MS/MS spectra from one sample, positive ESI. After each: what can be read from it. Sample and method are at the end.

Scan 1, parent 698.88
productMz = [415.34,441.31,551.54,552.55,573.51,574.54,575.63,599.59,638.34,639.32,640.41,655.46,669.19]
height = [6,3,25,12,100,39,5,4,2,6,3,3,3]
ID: Reads as inorganic or metal-containing ion. Confidence 0.65. RT 2.2 min.

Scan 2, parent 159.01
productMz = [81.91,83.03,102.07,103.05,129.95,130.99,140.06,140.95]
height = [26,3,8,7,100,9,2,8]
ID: Reads as inorganic or metal-containing ion. Confidence 0.65. RT 7.0 min.

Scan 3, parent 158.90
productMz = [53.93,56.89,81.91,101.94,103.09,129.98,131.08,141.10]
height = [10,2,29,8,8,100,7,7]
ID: Reads as inorganic or metal-containing ion. Confidence 0.65. RT 18.1 min.

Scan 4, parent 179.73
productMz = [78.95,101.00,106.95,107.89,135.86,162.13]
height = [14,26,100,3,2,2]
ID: Reads as inorganic or metal-containing ion. Confidence 0.65. RT 20.7 min.

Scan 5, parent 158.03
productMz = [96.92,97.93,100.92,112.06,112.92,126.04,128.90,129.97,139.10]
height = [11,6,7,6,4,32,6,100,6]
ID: Reads as inorganic or metal-containing ion. Confidence 0.65. RT 28.8 min.

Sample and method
Sample origin: Mus musculus
Instrument: LTQ FT
Material: spinal cord tissue section
Study: mouse embryo tissue section nanoDESI data dependent collection
Accession: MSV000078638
